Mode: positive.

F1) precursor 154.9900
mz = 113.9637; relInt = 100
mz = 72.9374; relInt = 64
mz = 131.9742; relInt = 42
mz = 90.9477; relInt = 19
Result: Reads as inorganic or metal-containing ion. Estimated probability 0.80. RT = 412 s

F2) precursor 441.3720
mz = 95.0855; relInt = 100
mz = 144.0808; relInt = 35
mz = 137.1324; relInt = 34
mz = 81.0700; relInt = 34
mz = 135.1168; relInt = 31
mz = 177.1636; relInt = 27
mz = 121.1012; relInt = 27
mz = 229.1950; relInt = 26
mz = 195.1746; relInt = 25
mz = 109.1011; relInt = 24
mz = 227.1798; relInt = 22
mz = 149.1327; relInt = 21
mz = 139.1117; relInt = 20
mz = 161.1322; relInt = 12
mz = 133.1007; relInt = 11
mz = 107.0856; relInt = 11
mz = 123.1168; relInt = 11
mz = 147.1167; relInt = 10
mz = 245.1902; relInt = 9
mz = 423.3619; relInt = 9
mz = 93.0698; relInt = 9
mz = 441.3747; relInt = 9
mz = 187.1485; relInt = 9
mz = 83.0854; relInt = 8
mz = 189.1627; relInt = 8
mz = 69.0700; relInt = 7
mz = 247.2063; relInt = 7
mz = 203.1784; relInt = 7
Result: C30H49O2+; most likely C30H48O2 as [M+H]+. No structure assigned. Class: Prenol lipids. Estimated probability 0.77. RT = 414 s.
Candidates, with the chance of each: Soyaspongenol C, CC1(C)C=CC2(C)CCC3(C)C(=CCC4C5(C)CCC(O)C(C)(CO)C5CCC43C)C2C1 as [M+H]+ (0.20); soyasapogenol B, CC1(C)CC(O)C2(C)CCC3(C)C(=CCC4C5(C)CCC(O)C(C)(CO)C5CCC43C)C2C1 as [M+H-H2O]+ (0.08); CC1C(=O)CCC2C1(C)CCC1C2(C)CCC2(C)C3CC(C)(CO)CCC3(CO)CCC12C as [M+H-H2O]+ (0.03); other (0.69)
Peak formulas, by exact mass: 69.0700 = C5H9+; 81.0700 = C6H9+; 83.0854 = C6H11+; 93.0698 = C7H9+; 95.0855 = C7H11+; 107.0856 = C8H11+; 109.1011 = C8H13+; 121.1012 = C9H13+; 123.1168 = C9H15+; 133.1007 = C10H13+; 135.1168 = C10H15+; 137.1324 = C10H17+; 139.1117 = C9H15O+; 147.1167 = C11H15+; 149.1327 = C11H17+; 161.1322 = C12H17+; 177.1636 = C13H21+; 187.1485 = C14H19+; 195.1746 = C13H23O+; 227.1798 = C17H23+; 229.1950 = C17H25+; 245.1902 = C17H25O+; 247.2063 = C17H27O+; 423.3619 = C30H47O+; 441.3747 = precursor

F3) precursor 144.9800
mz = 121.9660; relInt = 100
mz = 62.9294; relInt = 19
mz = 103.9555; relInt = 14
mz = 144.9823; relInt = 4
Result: Reads as inorganic or metal-containing ion. A better scan would help confirm this. Estimated probability 0.78. RT = 415 s

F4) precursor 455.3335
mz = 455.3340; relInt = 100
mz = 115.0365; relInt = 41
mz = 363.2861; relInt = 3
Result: C24H48NaO6+; most likely C24H48O6 as [M+Na]+. No structure assigned. Estimated probability 1.00. RT = 420 s.
Peak formulas, by exact mass: 115.0365 = C3H8NaO3+; 363.2861 = C21H40NaO3+; 455.3340 = precursor

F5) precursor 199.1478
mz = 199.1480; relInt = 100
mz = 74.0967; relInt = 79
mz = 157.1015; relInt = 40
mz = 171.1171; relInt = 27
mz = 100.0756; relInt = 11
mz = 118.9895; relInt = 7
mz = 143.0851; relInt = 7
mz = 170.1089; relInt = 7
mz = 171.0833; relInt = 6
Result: The ion is C15H19+. RT = 422 s

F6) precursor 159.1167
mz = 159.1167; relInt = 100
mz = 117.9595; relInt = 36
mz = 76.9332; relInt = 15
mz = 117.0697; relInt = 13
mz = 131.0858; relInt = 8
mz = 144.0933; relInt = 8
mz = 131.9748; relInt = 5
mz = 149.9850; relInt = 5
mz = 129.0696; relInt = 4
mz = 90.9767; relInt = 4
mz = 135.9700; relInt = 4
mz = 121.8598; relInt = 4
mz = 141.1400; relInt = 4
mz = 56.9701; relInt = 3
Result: The ion is C12H15+. A better scan would help confirm this. RT = 422 s

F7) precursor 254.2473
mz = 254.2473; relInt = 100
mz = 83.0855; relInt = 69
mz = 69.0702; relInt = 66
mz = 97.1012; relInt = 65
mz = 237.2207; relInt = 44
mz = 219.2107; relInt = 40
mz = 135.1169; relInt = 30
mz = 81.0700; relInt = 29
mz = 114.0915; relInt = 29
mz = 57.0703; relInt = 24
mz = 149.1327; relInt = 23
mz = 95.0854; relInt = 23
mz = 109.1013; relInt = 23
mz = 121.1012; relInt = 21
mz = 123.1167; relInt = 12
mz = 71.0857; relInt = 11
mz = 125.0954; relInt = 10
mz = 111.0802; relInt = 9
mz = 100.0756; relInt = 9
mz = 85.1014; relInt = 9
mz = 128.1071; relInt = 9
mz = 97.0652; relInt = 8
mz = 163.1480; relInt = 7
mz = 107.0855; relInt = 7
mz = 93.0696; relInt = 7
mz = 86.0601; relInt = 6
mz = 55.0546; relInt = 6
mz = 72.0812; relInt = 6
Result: C16H32NO+; most likely C16H31NO as [M+H]+. No structure assigned. Class: Fatty Acyls. Estimated probability 0.75. RT = 422 s.
Peak formulas, by exact mass: 55.0546 = C4H7+; 57.0703 = C4H9+; 69.0702 = C5H9+; 71.0857 = C5H11+; 72.0812 = C4H10N+; 81.0700 = C6H9+; 83.0855 = C6H11+; 85.1014 = C6H13+; 86.0601 = C4H8NO+; 93.0696 = C7H9+; 95.0854 = C7H11+; 97.0652 = C6H9O+; 97.1012 = C7H13+; 100.0756 = C5H10NO+; 107.0855 = C8H11+; 109.1013 = C8H13+; 111.0802 = C7H11O+; 114.0915 = C6H12NO+; 121.1012 = C9H13+; 123.1167 = C9H15+; 125.0954 = C8H13O+; 128.1071 = C7H14NO+; 135.1169 = C10H15+; 219.2107 = C16H27+; 237.2207 = C16H29O+; 254.2473 = precursor

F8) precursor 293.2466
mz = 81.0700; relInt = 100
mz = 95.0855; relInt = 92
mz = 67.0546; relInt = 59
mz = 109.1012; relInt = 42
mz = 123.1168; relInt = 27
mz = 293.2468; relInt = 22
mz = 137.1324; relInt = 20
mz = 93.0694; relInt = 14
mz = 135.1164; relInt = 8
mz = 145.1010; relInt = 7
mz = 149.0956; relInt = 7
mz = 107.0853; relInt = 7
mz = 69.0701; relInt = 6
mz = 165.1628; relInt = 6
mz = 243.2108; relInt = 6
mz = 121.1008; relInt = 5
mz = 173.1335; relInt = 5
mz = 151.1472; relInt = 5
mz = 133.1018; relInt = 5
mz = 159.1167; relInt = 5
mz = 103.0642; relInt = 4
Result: Likely the lipid FA 18:3 methyl ester (C19H32O2, [M+H]+). Estimated probability 0.73. RT = 423 s.
Peak formulas, by exact mass: 67.0546 = C5H7+; 69.0701 = C5H9+; 81.0700 = C6H9+; 93.0694 = C7H9+; 95.0855 = C7H11+; 107.0853 = C8H11+; 109.1012 = C8H13+; 121.1008 = C9H13+; 123.1168 = C9H15+; 133.1018 = C10H13+; 135.1164 = C10H15+; 137.1324 = C10H17+; 145.1010 = C11H13+; 149.0956 = C10H13O+; 151.1472 = C11H19+; 159.1167 = C12H15+; 243.2108 = C18H27+; 293.2468 = precursor

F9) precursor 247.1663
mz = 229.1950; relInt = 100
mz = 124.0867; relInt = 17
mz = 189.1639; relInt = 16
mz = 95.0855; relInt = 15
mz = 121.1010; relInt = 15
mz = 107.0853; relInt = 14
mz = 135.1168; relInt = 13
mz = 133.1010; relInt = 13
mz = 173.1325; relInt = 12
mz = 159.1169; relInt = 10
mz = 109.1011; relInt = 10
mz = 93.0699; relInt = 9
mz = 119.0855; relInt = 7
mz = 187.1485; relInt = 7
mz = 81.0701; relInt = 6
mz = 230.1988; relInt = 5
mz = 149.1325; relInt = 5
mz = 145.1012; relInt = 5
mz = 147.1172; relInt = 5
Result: The ion is C12H19N6+. A better scan would help confirm this. Some main peaks are unassigned, so the spectrum may be mixed. RT = 424 s

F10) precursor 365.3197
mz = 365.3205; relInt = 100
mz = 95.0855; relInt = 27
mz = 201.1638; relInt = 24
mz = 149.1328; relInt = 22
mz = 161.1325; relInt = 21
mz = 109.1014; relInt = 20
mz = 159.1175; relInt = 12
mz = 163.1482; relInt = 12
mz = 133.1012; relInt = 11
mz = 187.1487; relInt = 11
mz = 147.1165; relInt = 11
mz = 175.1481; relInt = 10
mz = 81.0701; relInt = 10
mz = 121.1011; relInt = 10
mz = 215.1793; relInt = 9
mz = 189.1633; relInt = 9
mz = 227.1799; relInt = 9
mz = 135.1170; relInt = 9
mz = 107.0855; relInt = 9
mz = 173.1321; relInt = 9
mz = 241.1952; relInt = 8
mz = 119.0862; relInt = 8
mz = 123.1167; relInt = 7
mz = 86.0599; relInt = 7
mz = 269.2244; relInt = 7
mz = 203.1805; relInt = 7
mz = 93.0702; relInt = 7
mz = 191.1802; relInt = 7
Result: Best ion formula, uncertain: C27H41+. Estimated probability 0.88. RT = 425 s.
Peak formulas, by exact mass: 81.0701 = C6H9+; 93.0702 = C7H9+; 95.0855 = C7H11+; 107.0855 = C8H11+; 109.1014 = C8H13+; 119.0862 = C9H11+; 121.1011 = C9H13+; 123.1167 = C9H15+; 133.1012 = C10H13+; 135.1170 = C10H15+; 147.1165 = C11H15+; 149.1328 = C11H17+; 159.1175 = C12H15+; 161.1325 = C12H17+; 163.1482 = C12H19+; 173.1321 = C13H17+; 175.1481 = C13H19+; 187.1487 = C14H19+; 189.1633 = C14H21+; 191.1802 = C14H23+; 201.1638 = C15H21+; 215.1793 = C16H23+; 227.1799 = C17H23+; 241.1952 = C18H25+; 365.3205 = precursor

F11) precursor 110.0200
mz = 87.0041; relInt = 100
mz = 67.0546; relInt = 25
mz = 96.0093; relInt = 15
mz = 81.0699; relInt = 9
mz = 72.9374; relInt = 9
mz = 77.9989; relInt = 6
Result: No confident formula. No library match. RT = 426 s

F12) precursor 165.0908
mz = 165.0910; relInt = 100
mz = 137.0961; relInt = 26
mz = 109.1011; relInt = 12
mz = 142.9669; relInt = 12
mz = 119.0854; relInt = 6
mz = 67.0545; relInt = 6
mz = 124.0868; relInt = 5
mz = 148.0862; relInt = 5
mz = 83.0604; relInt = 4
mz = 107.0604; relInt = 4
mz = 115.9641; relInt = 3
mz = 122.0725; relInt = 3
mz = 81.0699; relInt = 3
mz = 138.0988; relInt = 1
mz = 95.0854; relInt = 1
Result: [M+H]+ of C10H12O2; best candidate, uncertain: Duroquinone, CC1=C(C)C(=O)C(C)=C(C)C1=O. Estimated probability 0.63. RT = 426 s.
Candidates for C10H12O2 [M+H]+, with the chance of each: Duroquinone, CC1=C(C)C(=O)C(C)=C(C)C1=O (0.63); other (0.37)
Peak formulas, by exact mass: 67.0545 = C5H7+; 81.0699 = C6H9+; 95.0854 = C7H11+; 109.1011 = C8H13+; 119.0854 = C9H11+; 122.0725 = C8H10O+•; 137.0961 = C9H13O+; 165.0910 = precursor

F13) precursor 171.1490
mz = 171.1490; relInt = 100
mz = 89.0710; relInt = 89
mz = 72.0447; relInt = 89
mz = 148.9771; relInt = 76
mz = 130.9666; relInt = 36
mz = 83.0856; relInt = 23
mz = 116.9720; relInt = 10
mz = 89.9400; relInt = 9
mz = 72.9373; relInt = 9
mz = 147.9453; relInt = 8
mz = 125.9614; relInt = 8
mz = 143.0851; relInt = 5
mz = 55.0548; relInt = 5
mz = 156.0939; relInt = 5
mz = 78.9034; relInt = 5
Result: Tentatively 3-Cyclohexyl-1,1-dimethylurea, CN(C)C(=O)NC1CCCCC1 or a related isomer (C9H18N2O, [M+H]+). Estimated probability 0.64. RT = 428 s.
Candidates for C9H18N2O [M+H]+, with the chance of each: 3-Cyclohexyl-1,1-dimethylurea, CN(C)C(=O)NC1CCCCC1 (0.46); other (0.54)
Peak formulas, by exact mass: 55.0548 = C4H7+; 72.0447 = C3H6NO+; 83.0856 = C6H11+; 89.0710 = C3H9N2O+; 171.1490 = precursor

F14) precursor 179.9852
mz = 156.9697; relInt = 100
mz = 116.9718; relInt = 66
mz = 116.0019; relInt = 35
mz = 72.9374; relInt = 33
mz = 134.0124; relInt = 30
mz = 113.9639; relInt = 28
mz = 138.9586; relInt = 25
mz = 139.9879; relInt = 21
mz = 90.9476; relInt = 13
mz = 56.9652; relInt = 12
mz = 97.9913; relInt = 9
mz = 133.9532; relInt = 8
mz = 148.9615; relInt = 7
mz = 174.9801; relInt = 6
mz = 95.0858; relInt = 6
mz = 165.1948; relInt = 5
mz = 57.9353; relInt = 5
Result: Probably not a sample metabolite as such: iron adduct ion, FeC5H6N3O+. Estimated probability 0.94. RT = 428 s

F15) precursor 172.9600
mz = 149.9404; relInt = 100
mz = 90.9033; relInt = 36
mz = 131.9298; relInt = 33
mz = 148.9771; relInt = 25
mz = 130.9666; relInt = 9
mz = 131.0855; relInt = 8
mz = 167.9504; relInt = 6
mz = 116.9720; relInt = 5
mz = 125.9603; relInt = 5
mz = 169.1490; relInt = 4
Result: Reads as inorganic or metal-containing ion. Estimated probability 0.80. RT = 428 s

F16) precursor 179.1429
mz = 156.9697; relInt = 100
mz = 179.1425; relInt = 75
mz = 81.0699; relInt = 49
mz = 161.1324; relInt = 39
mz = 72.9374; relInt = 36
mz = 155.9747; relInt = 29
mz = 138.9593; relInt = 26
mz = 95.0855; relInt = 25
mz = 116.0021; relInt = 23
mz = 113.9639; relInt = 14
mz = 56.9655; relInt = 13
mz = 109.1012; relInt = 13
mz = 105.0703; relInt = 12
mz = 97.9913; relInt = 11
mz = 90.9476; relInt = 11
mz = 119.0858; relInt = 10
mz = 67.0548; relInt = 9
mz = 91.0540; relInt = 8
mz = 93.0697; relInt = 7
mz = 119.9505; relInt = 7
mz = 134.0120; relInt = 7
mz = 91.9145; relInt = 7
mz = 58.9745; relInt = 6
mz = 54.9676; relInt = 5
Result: C12H19O+; most likely C12H18O as [M+H]+. No structure assigned. RT = 431 s

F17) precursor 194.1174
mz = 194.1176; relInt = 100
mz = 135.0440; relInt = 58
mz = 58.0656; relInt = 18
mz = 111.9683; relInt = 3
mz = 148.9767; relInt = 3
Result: [M]+ of C11H16NO2; best candidate, uncertain: (4-carboxyphenyl)methyl-trimethylazanium, C[N+](C)(C)Cc1ccc(C(=O)O)cc1. Estimated probability 0.58. RT = 433 s.
Candidates for C11H16NO2 [M]+, with the chance of each: (4-carboxyphenyl)methyl-trimethylazanium, C[N+](C)(C)Cc1ccc(C(=O)O)cc1 (0.58); (3-carboxyphenyl)methyl-trimethylazanium, C[N+](C)(C)Cc1cccc(C(=O)O)c1 (0.06); other (0.36)
Peak formulas, by exact mass: 58.0656 = C3H8N+; 135.0440 = C8H7O2+; 194.1176 = precursor

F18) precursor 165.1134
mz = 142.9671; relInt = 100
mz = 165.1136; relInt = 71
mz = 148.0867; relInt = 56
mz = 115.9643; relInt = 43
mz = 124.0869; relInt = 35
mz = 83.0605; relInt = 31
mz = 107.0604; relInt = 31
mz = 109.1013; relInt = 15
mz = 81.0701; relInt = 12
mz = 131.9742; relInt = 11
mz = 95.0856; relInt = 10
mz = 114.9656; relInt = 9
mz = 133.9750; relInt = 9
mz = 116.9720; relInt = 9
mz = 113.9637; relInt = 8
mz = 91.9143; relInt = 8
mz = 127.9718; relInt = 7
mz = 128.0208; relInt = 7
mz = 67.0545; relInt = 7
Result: Best ion formula, uncertain: C8H13N4+. RT = 439 s

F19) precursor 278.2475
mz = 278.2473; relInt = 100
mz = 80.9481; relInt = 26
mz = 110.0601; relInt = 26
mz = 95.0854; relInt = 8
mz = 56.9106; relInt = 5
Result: Best ion formula, uncertain: C18H32NO+. Estimated probability 0.79. RT = 441 s.
Candidates for C18H31NO [M+H]+, with the chance of each: 4-dodecoxyaniline, CCCCCCCCCCCCOc1ccc(N)cc1 (0.35); other (0.65)
Peak formulas, by exact mass: 95.0854 = C7H11+; 110.0601 = C6H8NO+; 278.2473 = precursor

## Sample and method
Organism: Mus musculus
Instrument: Q Exactive
Preparation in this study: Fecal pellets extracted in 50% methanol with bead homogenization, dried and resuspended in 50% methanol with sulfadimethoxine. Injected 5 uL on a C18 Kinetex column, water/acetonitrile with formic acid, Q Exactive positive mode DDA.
Run details: setting: normal light:dark cycle; material: feces; time: day 48; treatment: heat-killed Mycobacterium vaccae immunization (vs vehicle); strain: C57BL/6N; latitude and longitude as deposited: 40.10 N, 107.25 W; social defeat: SD; method: C18 reverse phase, positive mode, Q Exactive
Data set: ONR Primary - Stool
